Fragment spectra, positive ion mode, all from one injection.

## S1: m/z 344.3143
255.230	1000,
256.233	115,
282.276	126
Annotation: Tentative composition C20H42NO3+. Estimated probability 0.74. It comes off at 7.6 min.
Peaks: m/z 255.230 C16H31O2+ (C4H11NO lost); m/z 282.276 C18H36NO+ (C2H6O2 lost)

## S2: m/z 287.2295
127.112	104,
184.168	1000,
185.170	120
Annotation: Tentatively carboxymethyl-dimethyl-[3-(octanoylamino)propyl]azanium, CCCCCCCC(=O)NCCC[N+](C)(C)CC(=O)[O-] (C15H30N2O3, [M+H]+). A better scan would help confirm this. Estimated probability 0.68. It comes off at 4.5 min.
Ranked candidates for C15H30N2O3 [M+H]+: 0.68 carboxymethyl-dimethyl-[3-(octanoylamino)propyl]azanium, CCCCCCCC(=O)NCCC[N+](C)(C)CC(=O)[O-]; 0.32 not listed
Peaks: m/z 127.112 C8H15O+; m/z 184.168 C11H22NO+

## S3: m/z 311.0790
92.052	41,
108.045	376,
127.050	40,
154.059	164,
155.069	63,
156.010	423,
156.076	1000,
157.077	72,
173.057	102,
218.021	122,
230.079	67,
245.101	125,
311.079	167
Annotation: [M+H]+ of C12H14N4O4S, probably Sulfadimethoxine, COc1cc(NS(=O)(=O)c2ccc(N)cc2)nc(OC)n1. Class: Benzene and substituted derivatives. Estimated probability 0.78. It comes off at 4.8 min.
Ranked candidates for C12H14N4O4S [M+H]+: 0.78 Sulfadimethoxine, COc1cc(NS(=O)(=O)c2ccc(N)cc2)nc(OC)n1; 0.09 sulphamoprine, COc1cc(OC)nc(NS(=O)(=O)c2ccc(N)cc2)n1; 0.05 Sulfadoxine, COc1ncnc(NS(=O)(=O)c2ccc(N)cc2)c1OC; 0.08 not listed
Peaks: m/z 92.052 C3H10NS+; m/z 108.045 C6H6NO+; m/z 127.050 C5H7N2O2+; m/z 154.059 C6H8N3O2+ from *Nc1cc(OC)nc(OC)n1; m/z 156.076 C6H10N3O2+ from *Nc1cc(OC)nc(OC)n1; m/z 173.057 C6H9N2O4+; m/z 245.101 C12H13N4O2+ (H2O2S lost); m/z 311.079 C12H15N4O4S+ (precursor)

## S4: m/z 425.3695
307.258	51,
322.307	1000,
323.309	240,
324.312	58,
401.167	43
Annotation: Tentatively CCCCCCCCC=CCCCCCCCC(=O)NCCC[N+](C)(C)CC(=O)[O-] or a related isomer (C25H48N2O3, [M+H]+). Estimated probability 0.69. It comes off at 8.0 min.
Ranked candidates for C25H48N2O3 [M+H]+: 0.69 CCCCCCCCC=CCCCCCCCC(=O)NCCC[N+](C)(C)CC(=O)[O-]; 0.31 not listed
Peaks: m/z 322.307 C21H40NO+

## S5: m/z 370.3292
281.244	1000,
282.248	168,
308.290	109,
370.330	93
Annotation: Likely formula C22H44NO3 ([M]+, ion C22H44NO3+). Estimated probability 0.79. It comes off at 7.8 min.
Ranked candidates for C22H44NO3 [M]+: 0.19 CCCCCCC=CCCCCCCCC(=O)OCC[N+](C)(C)CCO (in silico); 0.81 not listed
Peaks: m/z 281.244 C18H33O2+ (C4H11NO lost); m/z 370.330 C22H44NO3+ (precursor)

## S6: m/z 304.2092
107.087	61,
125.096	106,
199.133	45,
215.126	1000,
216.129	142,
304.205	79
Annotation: Likely formula C15H30NO5 ([M]+, ion C15H30NO5+). Estimated probability 0.79. It comes off at 3.8 min.
Ranked candidates for C15H30NO5 [M]+: 0.18 C[N+](C)(CCO)CCOC(=O)CCCCCCCC(=O)O (in silico); 0.82 not listed
Peaks: m/z 107.087 C8H11+; m/z 125.096 C8H13O+; m/z 199.133 C11H19O3+; m/z 215.126 C11H19O4+ (C4H11NO lost)

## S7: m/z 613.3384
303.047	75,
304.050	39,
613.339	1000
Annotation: Tentatively HO-PEG13-OH, OCCOCCOCCOCCOCCOCCOCCOCCOCCOCCOCCOCCOCCO (C26H54O14, [M+Na]+). Class: Organooxygen compounds. Another ion of the same compound would help confirm this. Estimated probability 0.67. It comes off at 4.1 min.

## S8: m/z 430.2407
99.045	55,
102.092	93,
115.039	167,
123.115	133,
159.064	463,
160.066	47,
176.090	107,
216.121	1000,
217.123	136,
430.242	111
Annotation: [M+H]+ of C21H35NO8, probably COC(=O)CCC(=O)OCCN1C(C)(C)CC(OC(=O)CCC(=O)OC)CC1(C)C. Class: Carboxylic acids and derivatives. Estimated probability 0.78. It comes off at 4.2 min.
Ranked candidates for C21H35NO8 [M+H]+: 0.78 COC(=O)CCC(=O)OCCN1C(C)(C)CC(OC(=O)CCC(=O)OC)CC1(C)C; 0.22 not listed
Peaks: m/z 99.045 C5H7O2+; m/z 102.092 C5H12NO+; m/z 115.039 C5H7O3+ from *C(=O)CCC(=O)OC; m/z 123.115 C9H15+; m/z 159.064 C7H11O4+ from *CCOC(=O)CCC(=O)OC; m/z 176.090 C7H14NO4+; m/z 216.121 C10H18NO4+; m/z 430.242 C21H36NO8+ (precursor)

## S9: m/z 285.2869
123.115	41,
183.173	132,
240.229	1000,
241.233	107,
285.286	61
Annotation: [M+H]+ of C17H36N2O; probably N-[3-(Dimethylamino)propyl]dodecanamide, CCCCCCCCCCCC(=O)NCCCN(C)C or a near isomer. Class: Fatty Acyls. Estimated probability 0.90. It comes off at 6.3 min.
Ranked candidates for C17H36N2O [M+H]+: 0.90 N-[3-(Dimethylamino)propyl]dodecanamide, CCCCCCCCCCCC(=O)NCCCN(C)C; 0.10 not listed
Peaks: m/z 183.173 C12H23O+; m/z 240.229 C15H30NO+ (C2H7N lost)

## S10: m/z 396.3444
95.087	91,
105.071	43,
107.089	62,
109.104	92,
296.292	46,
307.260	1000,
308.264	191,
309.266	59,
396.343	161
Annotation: Tentative composition C24H46NO3+. Estimated probability 0.63. It comes off at 8.1 min.
Ranked candidates for C24H46NO3 [M]+: 0.16 CCCCCC=CCC=CCCCCCCCC(=O)OCC[N+](C)(C)CCO (in silico); 0.84 not listed
Peaks: m/z 95.087 C7H11+; m/z 105.071 C8H9+; m/z 296.292 C19H38NO+; m/z 307.260 C20H35O2+ (C4H11NO lost); m/z 396.343 C24H46NO3+ (precursor)

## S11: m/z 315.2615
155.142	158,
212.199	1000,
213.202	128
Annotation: Tentatively 2-[3-(decanoylamino)propyl-dimethylazaniumyl]acetate, CCCCCCCCCC(=O)NCCC[N+](C)(C)CC(=O)[O-] (C17H34N2O3, [M+H]+). Estimated probability 0.54. It comes off at 5.5 min.
Ranked candidates for C17H34N2O3 [M+H]+: 0.54 2-[3-(decanoylamino)propyl-dimethylazaniumyl]acetate, CCCCCCCCCC(=O)NCCC[N+](C)(C)CC(=O)[O-]; 0.46 not listed
Peaks: m/z 155.142 C10H19O+; m/z 212.199 C13H26NO+

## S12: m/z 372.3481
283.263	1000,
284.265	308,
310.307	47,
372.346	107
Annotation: Tentatively 2-hexadecanoyloxyethyl-(2-hydroxyethyl)-dimethylazanium, CCCCCCCCCCCCCCCC(=O)OCC[N+](C)(C)CCO or a related isomer (C22H46NO3, [M]+). Estimated probability 0.63. It comes off at 8.3 min.
Ranked candidates for C22H46NO3 [M]+: 0.63 2-hexadecanoyloxyethyl-(2-hydroxyethyl)-dimethylazanium, CCCCCCCCCCCCCCCC(=O)OCC[N+](C)(C)CCO; 0.37 not listed
Peaks: m/z 283.263 C18H35O2+ (C4H11NO lost); m/z 310.307 C20H40NO+ (C2H6O2 lost); m/z 372.346 C22H46NO3+ (precursor)

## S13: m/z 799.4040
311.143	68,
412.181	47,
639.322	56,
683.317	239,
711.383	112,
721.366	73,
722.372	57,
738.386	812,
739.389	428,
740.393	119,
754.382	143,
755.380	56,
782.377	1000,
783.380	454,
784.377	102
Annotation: Precursor loses NH3 to 782.377, CH3NO to 754.382, C2H4O2 to 739.389. It comes off at 3.1 min.

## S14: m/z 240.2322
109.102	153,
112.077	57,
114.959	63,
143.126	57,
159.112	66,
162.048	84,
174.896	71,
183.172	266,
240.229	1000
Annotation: Ion formula C15H30NO+; adduct and structure open. A better scan would help confirm this. It comes off at 6.3 min.

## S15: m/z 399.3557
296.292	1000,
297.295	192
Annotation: [M+H]+ of C23H46N2O3; probably pendecamaine, CCCCCCCCCCCCCCCC(=O)NCCC[N+](C)(C)CC(=O)[O-] or a near isomer. Class: Carboxylic acids and derivatives. Estimated probability 0.80. It comes off at 7.8 min.
Ranked candidates for C23H46N2O3 [M+H]+: 0.80 pendecamaine, CCCCCCCCCCCCCCCC(=O)NCCC[N+](C)(C)CC(=O)[O-]; 0.20 not listed
Peaks: m/z 296.292 C19H38NO+

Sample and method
Study organism: Homo sapiens
Instrument: maXis
This injection: material: child mattress dust; health: no asthma
Data set: Mattress Dust
Tags: asthma
